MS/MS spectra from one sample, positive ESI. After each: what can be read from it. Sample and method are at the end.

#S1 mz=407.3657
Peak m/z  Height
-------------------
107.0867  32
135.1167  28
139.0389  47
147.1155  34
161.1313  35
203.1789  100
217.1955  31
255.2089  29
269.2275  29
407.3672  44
The ion is C30H47+. A better scan would help confirm this. Eluted at 8.9 min.

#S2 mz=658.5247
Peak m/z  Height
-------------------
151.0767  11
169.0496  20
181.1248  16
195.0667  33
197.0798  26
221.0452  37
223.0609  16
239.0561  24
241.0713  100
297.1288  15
Ion formula probably C37H72NO8+. Confidence 0.55. Eluted at 9.2 min.
Peak assignments: 169.0496: C8H9O4+; 195.0667: C13H9NO+•; 197.0798: C10H13O4+; 221.0452: C11H9O5+; 223.0609: C11H11O5+; 241.0713: C11H13O6+

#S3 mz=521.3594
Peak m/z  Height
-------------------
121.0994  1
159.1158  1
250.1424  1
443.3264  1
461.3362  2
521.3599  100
Ion formula probably C32H50NaO4+. Confidence 0.89. Eluted at 8.7 min.
Peak assignments: 159.1158: C12H15+; 443.3264: C30H44NaO+; 461.3362: C30H46NaO2+; 521.3599: C32H50NaO4+ (precursor)

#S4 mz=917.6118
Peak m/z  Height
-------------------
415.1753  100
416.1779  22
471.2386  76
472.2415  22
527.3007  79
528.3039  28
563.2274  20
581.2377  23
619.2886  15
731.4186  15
[M+H]+ of C56H84O10; best candidate, uncertain: CC(C)(C)c1cc(CCC(=O)OCC(CO)(COC(=O)CCc2cc(C(C)(C)C)c(O)c(C(C)(C)C)c2)COC(=O)CCc2cc(C(C)(C)C)c(O)c(C(C)(C)C)c2)cc(C(C)(C)C)c1O. A better scan would help confirm this. Confidence 0.60. Eluted at 8.7 min.
Peak assignments: 415.1753: C23H27O7+; 471.2386: C27H35O7+; 527.3007: C31H43O7+; 563.2274: C32H35O9+; 581.2377: C32H37O10+; 619.2886: C36H43O9+
Ranked candidates for C56H84O10 [M+H]+: CC(C)(C)c1cc(CCC(=O)OCC(CO)(COC(=O)CCc2cc(C(C)(C)C)c(O)c(C(C)(C)C)c2)COC(=O)CCc2cc(C(C)(C)C)c(O)c(C(C)(C)C)c2)cc(C(C)(C)C)c1O: 0.60; none of these: 0.40

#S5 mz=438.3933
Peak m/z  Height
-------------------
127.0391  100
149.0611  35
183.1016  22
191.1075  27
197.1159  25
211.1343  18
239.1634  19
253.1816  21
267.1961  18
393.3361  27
Losses from the precursor: C2H7N to 393.3361. Small ions: 127.0391 C6H7O3+. No formula scored well. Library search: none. Eluted at 8.8 min.

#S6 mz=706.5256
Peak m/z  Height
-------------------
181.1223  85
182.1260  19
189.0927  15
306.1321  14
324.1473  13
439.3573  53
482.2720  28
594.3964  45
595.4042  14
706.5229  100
No formula scored well. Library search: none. Eluted at 9.1 min.

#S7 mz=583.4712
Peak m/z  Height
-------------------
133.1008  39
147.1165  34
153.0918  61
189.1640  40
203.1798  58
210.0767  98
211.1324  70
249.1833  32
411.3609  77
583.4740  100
Ion formula probably C38H63O4+. Eluted at 8.8 min.

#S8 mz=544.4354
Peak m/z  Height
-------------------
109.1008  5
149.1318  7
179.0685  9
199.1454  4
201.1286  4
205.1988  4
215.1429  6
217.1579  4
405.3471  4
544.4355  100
Ion formula probably C34H58NO4+. Eluted at 8.7 min.

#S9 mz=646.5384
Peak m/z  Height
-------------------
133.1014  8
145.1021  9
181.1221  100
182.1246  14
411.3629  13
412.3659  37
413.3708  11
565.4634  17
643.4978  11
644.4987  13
Ion formula probably C40H72NO5+. Confidence 0.83. Eluted at 9.1 min.
Peak assignments: 181.1221: C11H17O2+; 411.3629: C29H47O+; 565.4634: C38H61O3+

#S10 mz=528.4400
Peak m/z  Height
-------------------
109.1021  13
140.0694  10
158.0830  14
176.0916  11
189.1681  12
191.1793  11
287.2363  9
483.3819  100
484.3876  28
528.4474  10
Ion formula probably C34H58NO3+. Confidence 0.63. Eluted at 8.8 min.
Peak assignments: 191.1793: C14H23+; 287.2363: C20H31O+; 483.3819: C32H51O3+

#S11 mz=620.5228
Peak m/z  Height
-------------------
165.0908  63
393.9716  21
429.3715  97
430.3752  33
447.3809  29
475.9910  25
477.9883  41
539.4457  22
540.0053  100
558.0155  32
Ion formula probably C38H70NO5+. Much of the strong signal is not assigned to this ion. Eluted at 8.9 min.

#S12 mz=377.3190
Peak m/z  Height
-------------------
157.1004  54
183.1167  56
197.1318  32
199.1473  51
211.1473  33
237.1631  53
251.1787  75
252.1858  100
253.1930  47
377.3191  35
Ion formula probably C28H41+. Confidence 0.73. Eluted at 8.9 min.
Peak assignments: 157.1004: C12H13+; 183.1167: C14H15+; 197.1318: C15H17+; 199.1473: C15H19+; 211.1473: C16H19+; 237.1631: C18H21+; 251.1787: C19H23+; 252.1858: C19H24+•; 377.3191: C28H41+ (precursor)
Ranked candidates: CC(C)C(C)C=CC(C)C1CC=C2C3=C(CCC21C)C1(C)CCC(O)CC1=CC3 as [M+H-H2O]+: 0.08; CC(C)C(C)C=CC(C)C1CCC2C3=CC=C4C=CCCC4(C)C3=CCC21C as [M+H]+: 0.07; none of these: 0.85

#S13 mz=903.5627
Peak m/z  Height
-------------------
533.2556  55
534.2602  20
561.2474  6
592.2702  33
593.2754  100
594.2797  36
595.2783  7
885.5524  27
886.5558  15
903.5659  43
Ion formula probably C55H75N4O7+. Confidence 0.63. Eluted at 9.2 min.
Peak assignments: 561.2474: C34H33N4O4+; 592.2702: C37H38NO6+; 593.2754: C35H37N4O5+; 885.5524: C55H73N4O6+; 886.5558: C55H74N4O6+•; 903.5659: C55H75N4O7+ (precursor)

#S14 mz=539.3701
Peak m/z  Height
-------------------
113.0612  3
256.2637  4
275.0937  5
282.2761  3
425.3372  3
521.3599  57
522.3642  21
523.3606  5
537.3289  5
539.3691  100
Ion formula probably C32H52NaO5+. Another ion of the same compound would help confirm this. Confidence 0.60. Eluted at 8.7 min.
Peak assignments: 425.3372: C27H46NaO2+; 521.3599: C32H50NaO4+; 539.3691: C32H52NaO5+ (precursor)

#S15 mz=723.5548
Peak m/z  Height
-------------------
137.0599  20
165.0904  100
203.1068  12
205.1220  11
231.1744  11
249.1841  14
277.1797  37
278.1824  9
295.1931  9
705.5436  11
Ion formula probably C46H75O6+. Confidence 0.60. Eluted at 9.2 min.
Peak assignments: 137.0599: C8H9O2+; 165.0904: C10H13O2+; 203.1068: C13H15O2+; 205.1220: C13H17O2+; 231.1744: C16H23O+; 249.1841: C16H25O2+; 277.1797: C17H25O3+; 705.5436: C46H73O5+

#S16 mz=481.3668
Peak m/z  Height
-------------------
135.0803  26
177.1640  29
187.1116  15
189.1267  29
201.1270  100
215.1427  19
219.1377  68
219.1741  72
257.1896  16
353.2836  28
Likely formula C32H48O3 ([M+H]+, ion C32H49O3+). Confidence 0.78. Eluted at 8.5 min.
Peak assignments: 135.0803: C9H11O+; 177.1640: C13H21+; 187.1116: C13H15O+; 189.1267: C13H17O+; 201.1270: C14H17O+; 215.1427: C15H19O+; 219.1377: C14H19O2+; 219.1741: C15H23O+; 257.1896: C18H25O+; 353.2836: C25H37O+

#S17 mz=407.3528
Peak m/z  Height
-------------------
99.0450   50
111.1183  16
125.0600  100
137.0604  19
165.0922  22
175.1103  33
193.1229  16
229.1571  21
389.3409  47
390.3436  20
Ion formula probably C26H47O3+. A better scan would help confirm this. Confidence 0.56. Eluted at 9.0 min.
Peak assignments: 125.0600: C7H9O2+; 137.0604: C8H9O2+; 193.1229: C12H17O2+; 389.3409: C26H45O2+

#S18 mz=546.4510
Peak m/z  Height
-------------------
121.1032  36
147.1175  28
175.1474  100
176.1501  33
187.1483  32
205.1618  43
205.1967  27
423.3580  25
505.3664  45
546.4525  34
Ion formula probably C34H60NO4+. Much of the strong signal is not assigned to this ion. Eluted at 8.6 min.

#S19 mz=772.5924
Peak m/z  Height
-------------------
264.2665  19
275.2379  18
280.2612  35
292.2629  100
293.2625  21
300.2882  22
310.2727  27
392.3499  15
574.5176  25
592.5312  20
Likely the lipid HexCer 37:2;O4 (C43H81NO10, [M+H]+). Confidence 0.82. Eluted at 8.7 min.
Peak assignments: 275.2379: C19H31O+; 292.2629: C19H34NO+; 300.2882: C18H38NO2+; 310.2727: C19H36NO2+; 392.3499: C25H46NO2+; 574.5176: C37H68NO3+; 592.5312: C37H70NO4+

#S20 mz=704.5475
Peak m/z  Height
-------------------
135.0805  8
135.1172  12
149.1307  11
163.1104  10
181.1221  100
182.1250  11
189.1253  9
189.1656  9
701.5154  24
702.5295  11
Small ions: 135.1172 C10H15+, 135.0805 C9H11O+. No formula scored well. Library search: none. Eluted at 9.2 min.

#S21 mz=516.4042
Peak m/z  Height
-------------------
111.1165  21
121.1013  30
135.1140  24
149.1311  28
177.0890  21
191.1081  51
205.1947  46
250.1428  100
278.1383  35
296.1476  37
Ion formula probably C32H54NO4+. Eluted at 8.7 min.

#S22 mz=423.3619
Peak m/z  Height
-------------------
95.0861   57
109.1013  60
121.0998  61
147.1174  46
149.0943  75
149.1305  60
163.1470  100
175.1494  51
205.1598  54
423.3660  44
The ion is C30H47O+. Eluted at 8.9 min.

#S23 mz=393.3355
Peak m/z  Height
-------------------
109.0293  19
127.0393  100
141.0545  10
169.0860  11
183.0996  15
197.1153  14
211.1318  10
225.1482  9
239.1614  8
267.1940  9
Small ions: 141.0545 C7H9O3+, 127.0393 C6H7O3+. No formula scored well. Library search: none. Eluted at 8.8 min.

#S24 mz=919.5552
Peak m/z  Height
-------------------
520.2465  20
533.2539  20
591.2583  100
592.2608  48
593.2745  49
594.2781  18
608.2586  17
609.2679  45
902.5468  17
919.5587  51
Likely formula C55H74N4O8 ([M+H]+, ion C55H75N4O8+). A better scan would help confirm this. Confidence 0.71. Eluted at 9.1 min.
Peak assignments: 591.2583: C35H35N4O5+; 593.2745: C35H37N4O5+; 609.2679: C35H37N4O6+; 919.5587: C55H75N4O8+ (precursor)

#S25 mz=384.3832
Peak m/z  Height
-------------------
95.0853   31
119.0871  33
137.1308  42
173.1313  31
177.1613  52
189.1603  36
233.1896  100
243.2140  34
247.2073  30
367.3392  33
Ion formula probably C24H50NO2+. Much of the strong signal is not assigned to this ion. Eluted at 9.0 min.

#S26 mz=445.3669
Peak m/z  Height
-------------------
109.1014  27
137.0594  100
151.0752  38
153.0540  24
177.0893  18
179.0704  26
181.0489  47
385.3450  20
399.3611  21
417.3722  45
Ion formula probably C29H49O3+. Confidence 0.55. Eluted at 8.8 min.
Peak assignments: 109.1014: C8H13+; 137.0594: C8H9O2+; 151.0752: C9H11O2+; 153.0540: C8H9O3+; 179.0704: C10H11O3+; 385.3450: C27H45O+; 399.3611: C28H47O+; 417.3722: C28H49O2+

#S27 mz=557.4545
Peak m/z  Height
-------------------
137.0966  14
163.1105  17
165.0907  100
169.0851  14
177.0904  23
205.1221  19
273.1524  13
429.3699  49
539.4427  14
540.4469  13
The ion is C36H61O4+. A better scan would help confirm this. Confidence 0.96. Eluted at 8.9 min.
Peak assignments: 137.0966: C9H13O+; 165.0907: C10H13O2+; 169.0851: C9H13O3+; 177.0904: C11H13O2+; 205.1221: C13H17O2+; 539.4427: C36H59O3+

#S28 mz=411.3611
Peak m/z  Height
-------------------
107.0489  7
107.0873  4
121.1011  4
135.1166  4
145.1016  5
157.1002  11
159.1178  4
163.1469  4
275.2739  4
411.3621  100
The ion is C29H47O+. Eluted at 9.2 min.

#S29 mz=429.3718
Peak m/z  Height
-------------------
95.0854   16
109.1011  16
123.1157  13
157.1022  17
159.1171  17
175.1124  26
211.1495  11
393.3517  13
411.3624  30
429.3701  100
Likely formula C29H48O2 ([M+H]+, ion C29H49O2+). Class: Steroids and steroid derivatives. Confidence 0.86. Eluted at 8.6 min.
Peak assignments: 95.0854: C7H11+; 109.1011: C8H13+; 159.1171: C12H15+; 175.1124: C12H15O+; 393.3517: C29H45+; 411.3624: C29H47O+; 429.3701: C29H49O2+ (precursor)
Ranked candidates for C29H48O2 [M+H]+: CCC(CCC(C)C1CCC2C3C(=O)C=C4CC(O)CCC4(C)C3CCC12C)C(C)C: 0.24; 6alpha-hydroxystigmast-4-en-3-one, CCC(CCC(C)C1CCC2C3CC(O)C4=CC(=O)CCC4(C)C3CCC12C)C(C)C: 0.10; CCC(CCC(C)C1CCC2C3C(C=O)=C4CC(O)CCC4(C)C3CCC12C)C(C)C: 0.05; none of these: 0.61

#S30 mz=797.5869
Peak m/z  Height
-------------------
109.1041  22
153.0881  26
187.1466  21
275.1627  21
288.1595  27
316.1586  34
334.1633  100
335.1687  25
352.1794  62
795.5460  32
No formula scored well. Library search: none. Eluted at 8.8 min.

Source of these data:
Source: Atta texana
MS platform: maXis
Run details: setting: fungus garden layer C; method: C18 reversed phase LC, maXis Q-TOF, ESI positive; material: fungus garden; extract: dichloromethane-methanol (2:1)
Dataset: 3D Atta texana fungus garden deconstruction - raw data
Tags: Atta texana, Fungus-growing Atta texana
